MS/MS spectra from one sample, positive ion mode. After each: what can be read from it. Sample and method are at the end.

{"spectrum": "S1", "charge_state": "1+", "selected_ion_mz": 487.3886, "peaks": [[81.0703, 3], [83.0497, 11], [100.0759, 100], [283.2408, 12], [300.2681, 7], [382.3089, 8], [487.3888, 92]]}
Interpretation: [M+H]+ of C30H50N2O3; a weak lead is CC(=O)OC1C(NC(=O)C=C(C)C)CCC2(C)C3CCC4(C)C(CCC4C(C)N(C)C)C3CCC12 or something close to it. Likely class: Steroids and steroid derivatives. Estimated probability 0.51. RT = 6.2 min.
Peak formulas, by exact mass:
  487.3888 precursor
  300.2681 C21H34N+ (C9H17NO3 lost)
  100.0759 C5H10NO+
  83.0497 C5H7O+
Chance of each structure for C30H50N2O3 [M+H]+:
  CC(=O)OC1C(NC(=O)C=C(C)C)CCC2(C)C3CCC4(C)C(CCC4C(C)N(C)C)C3CCC12 (13%)
  CC(=O)OC1CC2(C)C(CCC3C2CCC2(C)C3CCC2C(C)N(C)C)CC1NC(=O)C=C(C)C (6%)
  CC=C(C)C(=O)NC1CCC2(C)C3CCC4(C)C(CCC4C(C)N(C)C)C3CCC2C1OC(C)=O (4%)
  CC(=O)OC1CC2C3CCC4CC(NC(=O)C=C(C)C)CCC4(C)C3CCC2(C)C1C(C)N(C)C (4%)
  other (73%)

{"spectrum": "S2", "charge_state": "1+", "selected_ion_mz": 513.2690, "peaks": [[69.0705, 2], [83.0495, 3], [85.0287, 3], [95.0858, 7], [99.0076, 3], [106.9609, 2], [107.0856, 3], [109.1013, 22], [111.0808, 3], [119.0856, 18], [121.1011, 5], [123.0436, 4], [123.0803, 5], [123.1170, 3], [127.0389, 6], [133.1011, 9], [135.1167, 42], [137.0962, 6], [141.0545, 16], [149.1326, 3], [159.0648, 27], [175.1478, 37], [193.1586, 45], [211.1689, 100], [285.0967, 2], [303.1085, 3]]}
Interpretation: Ion formula C26H41O10+; adduct and structure open. A better scan would help confirm this. Estimated probability 0.92. RT = 6.2 min.
Peak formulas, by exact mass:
  211.1689 C13H23O2+
  193.1586 C13H21O+
  175.1478 C13H19+
  159.0648 C7H11O4+
  141.0545 C7H9O3+
  137.0962 C9H13O+
  135.1167 C10H15+
  133.1011 C10H13+
  127.0389 C6H7O3+
  123.0803 C8H11O+
  123.0436 C7H7O2+
  121.1011 C9H13+
  119.0856 C9H11+
  109.1013 C8H13+
  95.0858 C7H11+

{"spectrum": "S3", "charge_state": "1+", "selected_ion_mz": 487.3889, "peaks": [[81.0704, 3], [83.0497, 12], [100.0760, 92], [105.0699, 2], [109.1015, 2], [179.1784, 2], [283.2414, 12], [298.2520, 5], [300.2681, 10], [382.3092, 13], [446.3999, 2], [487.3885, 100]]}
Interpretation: [M+H]+ of C30H50N2O3; a weak lead is CC(=O)OC1C(NC(=O)C=C(C)C)CCC2(C)C3CCC4(C)C(CCC4C(C)N(C)C)C3CCC12 or something close to it. Estimated probability 0.50. RT = 6.2 min.
Peak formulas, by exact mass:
  487.3885 precursor
  382.3092 C26H40NO+ (C4H11NO2 lost)
  300.2681 C21H34N+ (C9H17NO3 lost)
  298.2520 C21H32N+ (C9H19NO3 lost)
  283.2414 C21H31+
  100.0760 C5H10NO+
  83.0497 C5H7O+
Chance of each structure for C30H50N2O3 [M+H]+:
  CC(=O)OC1C(NC(=O)C=C(C)C)CCC2(C)C3CCC4(C)C(CCC4C(C)N(C)C)C3CCC12 (13%)
  CC(=O)OC1CC2(C)C(CCC3C2CCC2(C)C3CCC2C(C)N(C)C)CC1NC(=O)C=C(C)C (6%)
  CC=C(C)C(=O)NC1CCC2(C)C3CCC4(C)C(CCC4C(C)N(C)C)C3CCC2C1OC(C)=O (4%)
  CC(=O)OC1CC2C3CCC4CC(NC(=O)C=C(C)C)CCC4(C)C3CCC2(C)C1C(C)N(C)C (4%)
  other (73%)

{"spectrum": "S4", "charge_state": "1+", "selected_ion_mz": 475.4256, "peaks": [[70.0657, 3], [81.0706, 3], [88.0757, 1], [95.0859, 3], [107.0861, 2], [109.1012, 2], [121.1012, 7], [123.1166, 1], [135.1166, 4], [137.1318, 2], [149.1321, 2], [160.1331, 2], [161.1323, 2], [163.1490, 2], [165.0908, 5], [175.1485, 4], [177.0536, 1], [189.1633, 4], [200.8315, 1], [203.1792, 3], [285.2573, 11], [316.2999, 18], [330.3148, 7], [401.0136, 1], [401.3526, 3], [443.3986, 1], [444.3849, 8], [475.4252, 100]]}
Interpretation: Ion formula probably C30H55N2O2+. Estimated probability 0.51. RT = 6.2 min.
Peak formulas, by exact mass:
  475.4252 precursor
  443.3986 C29H51N2O+ (CH4O lost)
  401.3526 C26H45N2O+ (C4H10O lost)
  330.3148 C23H40N+ (C7H15NO2 lost)
  316.2999 C22H38N+ (C8H17NO2 lost)
  285.2573 C21H33+ (C9H22N2O2 lost)
  203.1792 C15H23+
  189.1633 C14H21+
  175.1485 C13H19+
  165.0908 C10H13O2+
  163.1490 C12H19+
  161.1323 C12H17+
  160.1331 C8H18NO2+
  149.1321 C11H17+
  137.1318 C10H17+
  135.1166 C10H15+
  123.1166 C9H15+
  121.1012 C9H13+
  109.1012 C8H13+
  107.0861 C8H11+
  95.0859 C7H11+
  88.0757 C4H10NO+
  81.0706 C6H9+
  70.0657 C4H8N+

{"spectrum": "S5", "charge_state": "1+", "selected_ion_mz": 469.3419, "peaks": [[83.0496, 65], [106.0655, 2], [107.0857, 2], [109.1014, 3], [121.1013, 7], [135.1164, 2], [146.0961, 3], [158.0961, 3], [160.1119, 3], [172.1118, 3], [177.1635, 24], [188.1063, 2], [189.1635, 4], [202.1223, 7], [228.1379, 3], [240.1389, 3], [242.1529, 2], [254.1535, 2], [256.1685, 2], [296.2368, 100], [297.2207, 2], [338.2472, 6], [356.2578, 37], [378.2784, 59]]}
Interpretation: Ion formula probably C29H45N2O3+. Estimated probability 0.89. RT = 6.2 min.
Peak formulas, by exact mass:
  378.2784 C26H36NO+ (C3H9NO2 lost)
  356.2578 C23H34NO2+ (C6H11NO lost)
  338.2472 C23H32NO+ (C6H13NO2 lost)
  296.2368 C21H30N+ (C8H15NO3 lost)
  202.1223 C13H16NO+
  189.1635 C14H21+
  177.1635 C13H21+
  121.1013 C9H13+
  83.0496 C5H7O+

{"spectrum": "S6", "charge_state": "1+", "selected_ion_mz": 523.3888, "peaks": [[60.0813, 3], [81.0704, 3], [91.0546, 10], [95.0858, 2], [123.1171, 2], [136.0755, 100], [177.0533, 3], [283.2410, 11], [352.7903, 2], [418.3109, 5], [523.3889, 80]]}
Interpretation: [M+H]+ of C33H50N2O3; a weak lead is CC(=O)OC1C(N(C)C(=O)c2ccccc2)CCC2(C)C3CCC4(C)C(CCC4C(C)N(C)C)C3CCC12 or something close to it. Estimated probability 0.50. RT = 6.3 min.
Peak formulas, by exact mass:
  523.3889 precursor
  418.3109 C29H40NO+ (C4H11NO2 lost)
  283.2410 C21H31+
  136.0755 C8H10NO+
  91.0546 C7H7+
Chance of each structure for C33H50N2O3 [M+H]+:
  CC(=O)OC1C(N(C)C(=O)c2ccccc2)CCC2(C)C3CCC4(C)C(CCC4C(C)N(C)C)C3CCC12 (41%)
  CC(=O)OC1CC2C(CCC3CC(N(C)C(=O)c4ccccc4)CCC32C)C2CCC(C(C)N(C)C)C12C (13%)
  other (46%)

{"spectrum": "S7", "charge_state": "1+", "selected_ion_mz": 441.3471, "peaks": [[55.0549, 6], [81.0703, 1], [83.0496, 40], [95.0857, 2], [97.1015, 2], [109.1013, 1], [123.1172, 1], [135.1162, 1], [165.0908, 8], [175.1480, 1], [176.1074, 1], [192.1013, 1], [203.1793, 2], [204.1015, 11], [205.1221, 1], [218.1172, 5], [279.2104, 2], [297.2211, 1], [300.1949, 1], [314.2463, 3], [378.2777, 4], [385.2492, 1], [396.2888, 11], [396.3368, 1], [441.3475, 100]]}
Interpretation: C28H45N2O2+; most likely C28H44N2O2 as [M+H]+. No structure assigned. Estimated probability 0.88. RT = 6.3 min.
Peak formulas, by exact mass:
  441.3475 precursor
  396.2888 C26H38NO2+ (C2H7N lost)
  218.1172 C13H16NO2+
  204.1015 C12H14NO2+
  203.1793 C15H23+
  165.0908 C10H13O2+
  83.0496 C5H7O+
  55.0549 C4H7+
Chance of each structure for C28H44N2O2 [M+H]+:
  Pachysamine M, CC(C)=CC(=O)NC1=CCC2(C)C(CCC3C2CCC2(C)C3CCC2C(C)N(C)C)C1=O (17%)
  CC=C(C)C(=O)NC1=CCC2(C)C(CCC3C2CCC2(C)C3CCC2C(C)N(C)C)C1=O (16%)
  other (67%)

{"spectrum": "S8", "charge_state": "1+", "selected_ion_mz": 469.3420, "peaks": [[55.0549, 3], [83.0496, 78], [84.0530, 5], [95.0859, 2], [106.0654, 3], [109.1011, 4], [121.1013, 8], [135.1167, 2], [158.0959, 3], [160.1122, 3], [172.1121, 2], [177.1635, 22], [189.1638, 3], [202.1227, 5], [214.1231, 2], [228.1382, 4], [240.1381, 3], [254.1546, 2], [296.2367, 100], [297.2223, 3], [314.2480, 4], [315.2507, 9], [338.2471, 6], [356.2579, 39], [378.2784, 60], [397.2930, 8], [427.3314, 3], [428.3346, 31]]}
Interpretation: Ion formula probably C29H45N2O3+. Estimated probability 0.89. RT = 6.3 min.
Peak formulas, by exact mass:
  378.2784 C26H36NO+ (C3H9NO2 lost)
  356.2579 C23H34NO2+ (C6H11NO lost)
  338.2471 C23H32NO+ (C6H13NO2 lost)
  314.2480 C21H32NO+ (C8H13NO2 lost)
  296.2367 C21H30N+ (C8H15NO3 lost)
  228.1382 C15H18NO+
  202.1227 C13H16NO+
  177.1635 C13H21+
  121.1013 C9H13+
  83.0496 C5H7O+

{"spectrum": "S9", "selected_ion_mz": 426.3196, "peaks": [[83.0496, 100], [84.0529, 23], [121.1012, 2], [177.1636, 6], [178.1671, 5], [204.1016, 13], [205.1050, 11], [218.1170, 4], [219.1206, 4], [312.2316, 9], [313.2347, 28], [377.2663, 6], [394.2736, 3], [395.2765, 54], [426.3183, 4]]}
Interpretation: Ion formula C27H41N2O2+; adduct and structure open. The selected precursor is its M+1 isotope peak. RT = 6.3 min

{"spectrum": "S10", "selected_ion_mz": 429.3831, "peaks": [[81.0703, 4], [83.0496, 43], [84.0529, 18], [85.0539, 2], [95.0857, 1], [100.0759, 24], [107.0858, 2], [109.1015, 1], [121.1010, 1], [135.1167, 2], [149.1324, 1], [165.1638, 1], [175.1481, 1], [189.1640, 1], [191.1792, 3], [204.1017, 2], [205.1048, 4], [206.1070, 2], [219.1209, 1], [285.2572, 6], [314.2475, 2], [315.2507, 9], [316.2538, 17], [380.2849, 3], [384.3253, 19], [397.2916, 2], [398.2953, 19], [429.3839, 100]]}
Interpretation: [M+H]+ of C28H48N2O; a weak lead is Epipachysamine E, CC(C)=CC(=O)NC1CCC2(C)C(CCC3C2CCC2(C)C3CCC2C(C)N(C)C)C1 or something close to it. Estimated probability 0.52. RT = 6.3 min.
Peak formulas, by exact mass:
  429.3839 precursor
  384.3253 C26H42NO+ (C2H7N lost)
  314.2475 C21H32NO+ (C7H17N lost)
  285.2572 C21H33+ (C7H16N2O lost)
  191.1792 C14H23+
  135.1167 C10H15+
  107.0858 C8H11+
  100.0759 C5H10NO+
  83.0496 C5H7O+
  81.0703 C6H9+
Chance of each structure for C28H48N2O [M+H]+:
  Epipachysamine E, CC(C)=CC(=O)NC1CCC2(C)C(CCC3C2CCC2(C)C3CCC2C(C)N(C)C)C1 (28%)
  CC(C)=CC(=O)NC(C)C1CCC2C3CCC4CC(N(C)C)CCC4(C)C3CCC12C (5%)
  CC=C(C)C(=O)NC1CCC2(C)C(CCC3C2CCC2(C)C3CCC2C(C)N(C)C)C1 (4%)
  other (63%)

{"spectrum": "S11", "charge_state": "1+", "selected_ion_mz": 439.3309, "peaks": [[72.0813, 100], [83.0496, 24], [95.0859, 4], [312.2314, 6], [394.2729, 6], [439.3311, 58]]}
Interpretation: C28H43N2O2+; most likely C28H42N2O2 as [M+H]+. No structure assigned. Estimated probability 0.89. RT = 6.3 min.
Peak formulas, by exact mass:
  439.3311 precursor
  394.2729 C26H36NO2+ (C2H7N lost)
  312.2314 C21H30NO+ (C7H13NO lost)
  83.0496 C5H7O+
  72.0813 C4H10N+
Chance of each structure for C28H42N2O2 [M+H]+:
  CC(C)=CC(=O)NC1=CCC2(C)C(CCC3C4C=CC(C(C)N(C)C)C4(C)CCC32)C1=O (35%)
  other (65%)

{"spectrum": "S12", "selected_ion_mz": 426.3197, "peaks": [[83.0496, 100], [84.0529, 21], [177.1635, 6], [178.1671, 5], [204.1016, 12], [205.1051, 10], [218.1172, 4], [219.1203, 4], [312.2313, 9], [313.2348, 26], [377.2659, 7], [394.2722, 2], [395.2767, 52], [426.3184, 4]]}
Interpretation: C27H41N2O2+; most likely C27H40N2O2 as [M+H]+. No structure assigned. Likely class: Steroids and steroid derivatives. The selected precursor is its M+1 isotope peak. Estimated probability 0.86. RT = 6.3 min

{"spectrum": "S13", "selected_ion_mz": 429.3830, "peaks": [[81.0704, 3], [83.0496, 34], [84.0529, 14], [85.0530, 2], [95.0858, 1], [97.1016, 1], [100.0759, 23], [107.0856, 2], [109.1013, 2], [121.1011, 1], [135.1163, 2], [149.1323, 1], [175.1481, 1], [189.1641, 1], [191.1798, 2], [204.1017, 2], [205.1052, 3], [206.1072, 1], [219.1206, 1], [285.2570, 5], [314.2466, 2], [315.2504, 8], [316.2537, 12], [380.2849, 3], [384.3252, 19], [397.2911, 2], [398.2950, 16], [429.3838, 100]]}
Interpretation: [M+H]+ of C28H48N2O; a weak lead is Epipachysamine E, CC(C)=CC(=O)NC1CCC2(C)C(CCC3C2CCC2(C)C3CCC2C(C)N(C)C)C1 or something close to it. Estimated probability 0.52. RT = 6.3 min.
Peak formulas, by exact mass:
  429.3838 precursor
  384.3252 C26H42NO+ (C2H7N lost)
  285.2570 C21H33+ (C7H16N2O lost)
  191.1798 C14H23+
  149.1323 C11H17+
  135.1163 C10H15+
  109.1013 C8H13+
  107.0856 C8H11+
  100.0759 C5H10NO+
  95.0858 C7H11+
  83.0496 C5H7O+
  81.0704 C6H9+
Chance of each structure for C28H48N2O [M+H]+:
  Epipachysamine E, CC(C)=CC(=O)NC1CCC2(C)C(CCC3C2CCC2(C)C3CCC2C(C)N(C)C)C1 (28%)
  CC(C)=CC(=O)NC(C)C1CCC2C3CCC4CC(N(C)C)CCC4(C)C3CCC12C (5%)
  CC=C(C)C(=O)NC1CCC2(C)C(CCC3C2CCC2(C)C3CCC2C(C)N(C)C)C1 (4%)
  other (63%)

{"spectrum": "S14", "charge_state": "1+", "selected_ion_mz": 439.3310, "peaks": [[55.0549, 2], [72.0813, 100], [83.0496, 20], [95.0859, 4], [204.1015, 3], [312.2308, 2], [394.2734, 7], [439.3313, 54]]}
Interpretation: C28H43N2O2+; most likely C28H42N2O2 as [M+H]+. No structure assigned. Estimated probability 0.89. RT = 6.3 min.
Peak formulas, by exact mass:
  439.3313 precursor
  394.2734 C26H36NO2+ (C2H7N lost)
  83.0496 C5H7O+
  72.0813 C4H10N+
Chance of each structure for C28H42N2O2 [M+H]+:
  CC(C)=CC(=O)NC1=CCC2(C)C(CCC3C4C=CC(C(C)N(C)C)C4(C)CCC32)C1=O (35%)
  other (65%)

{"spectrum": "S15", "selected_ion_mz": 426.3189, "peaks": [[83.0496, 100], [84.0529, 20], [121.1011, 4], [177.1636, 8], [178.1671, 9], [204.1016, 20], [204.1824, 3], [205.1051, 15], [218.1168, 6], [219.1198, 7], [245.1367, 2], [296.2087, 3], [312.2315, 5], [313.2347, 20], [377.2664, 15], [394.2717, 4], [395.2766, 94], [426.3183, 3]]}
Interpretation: Ion formula C27H41N2O2+; adduct and structure open. The selected precursor is its M+1 isotope peak. RT = 6.3 min

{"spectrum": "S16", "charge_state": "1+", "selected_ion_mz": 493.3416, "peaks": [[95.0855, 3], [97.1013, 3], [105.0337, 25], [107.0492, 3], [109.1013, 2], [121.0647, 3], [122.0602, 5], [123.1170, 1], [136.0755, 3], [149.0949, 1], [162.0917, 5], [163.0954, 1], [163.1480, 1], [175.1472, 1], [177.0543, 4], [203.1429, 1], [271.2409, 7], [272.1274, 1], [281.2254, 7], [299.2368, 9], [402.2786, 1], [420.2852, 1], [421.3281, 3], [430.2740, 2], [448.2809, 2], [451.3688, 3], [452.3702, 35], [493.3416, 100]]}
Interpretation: Low-mass fragments fit 136.0755 C8H10NO+, 122.0602 C7H8NO+, 121.0647 C8H9O+, 107.0492 C7H7O+, 97.1013 C7H13+, 95.0855 C7H11+. RT = 6.3 min

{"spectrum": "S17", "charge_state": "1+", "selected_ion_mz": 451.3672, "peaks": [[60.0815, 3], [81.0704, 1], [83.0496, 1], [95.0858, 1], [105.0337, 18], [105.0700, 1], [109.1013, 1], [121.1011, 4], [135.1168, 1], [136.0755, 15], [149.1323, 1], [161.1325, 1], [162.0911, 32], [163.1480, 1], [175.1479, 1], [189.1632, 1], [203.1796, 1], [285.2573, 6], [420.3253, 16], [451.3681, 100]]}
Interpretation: Ion formula probably C30H47N2O+. Estimated probability 0.51. RT = 6.3 min.
Peak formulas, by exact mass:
  451.3681 precursor
  420.3253 C29H42NO+ (CH5N lost)
  285.2573 C21H33+ (C9H14N2O lost)
  175.1479 C13H19+
  162.0911 C10H12NO+
  136.0755 C8H10NO+
  121.1011 C9H13+
  105.0337 C7H5O+
  60.0815 C3H10N+

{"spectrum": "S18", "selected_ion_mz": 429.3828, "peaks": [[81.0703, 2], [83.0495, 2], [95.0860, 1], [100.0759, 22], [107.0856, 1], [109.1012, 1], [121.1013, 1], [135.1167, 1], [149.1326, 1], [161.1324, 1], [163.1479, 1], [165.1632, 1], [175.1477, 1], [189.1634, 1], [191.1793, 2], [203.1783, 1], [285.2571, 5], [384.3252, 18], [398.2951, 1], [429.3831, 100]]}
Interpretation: [M+H]+ of C28H48N2O; a weak lead is Epipachysamine E, CC(C)=CC(=O)NC1CCC2(C)C(CCC3C2CCC2(C)C3CCC2C(C)N(C)C)C1 or something close to it. Estimated probability 0.51. RT = 6.3 min.
Peak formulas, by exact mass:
  429.3831 precursor
  384.3252 C26H42NO+ (C2H7N lost)
  285.2571 C21H33+ (C7H16N2O lost)
  191.1793 C14H23+
  175.1477 C13H19+
  135.1167 C10H15+
  107.0856 C8H11+
  100.0759 C5H10NO+
  83.0495 C5H7O+
  81.0703 C6H9+
Chance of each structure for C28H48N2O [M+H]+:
  Epipachysamine E, CC(C)=CC(=O)NC1CCC2(C)C(CCC3C2CCC2(C)C3CCC2C(C)N(C)C)C1 (21%)
  CC=C(C)C(=O)NC1CCC2(C)C(CCC3C2CCC2(C)C3CCC2C(C)N(C)C)C1 (6%)
  other (73%)

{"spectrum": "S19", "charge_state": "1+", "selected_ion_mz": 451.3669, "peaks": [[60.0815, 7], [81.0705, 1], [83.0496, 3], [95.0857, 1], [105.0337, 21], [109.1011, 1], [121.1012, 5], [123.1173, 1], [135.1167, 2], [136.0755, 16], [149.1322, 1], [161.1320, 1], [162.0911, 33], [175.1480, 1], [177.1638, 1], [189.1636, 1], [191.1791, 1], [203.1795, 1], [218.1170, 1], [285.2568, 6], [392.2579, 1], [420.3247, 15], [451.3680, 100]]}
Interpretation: C28H48N2NaO+; most likely C28H48N2O as [M+Na]+. No structure assigned. This ion alone may not settle the call. Estimated probability 0.77. RT = 6.3 min.
Peak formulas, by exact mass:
  451.3680 precursor
  420.3247 C27H43NNaO+ (CH5N lost)
  285.2568 C21H33+ (C7H15N2NaO lost)
  203.1795 C15H23+
  162.0911 C10H12NO+
  136.0755 C8H10NO+
  135.1167 C10H15+
  121.1012 C9H13+
  105.0337 C7H5O+
  83.0496 C5H7O+
  60.0815 C3H10N+

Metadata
Species: Sarcococca ruscifolia
Instrument: Orbitrap Fusion
Study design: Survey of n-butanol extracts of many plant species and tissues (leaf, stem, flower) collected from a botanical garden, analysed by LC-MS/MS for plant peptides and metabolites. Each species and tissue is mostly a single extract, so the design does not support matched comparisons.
Setting: botanical garden, adult live plants
Material: stem
Project: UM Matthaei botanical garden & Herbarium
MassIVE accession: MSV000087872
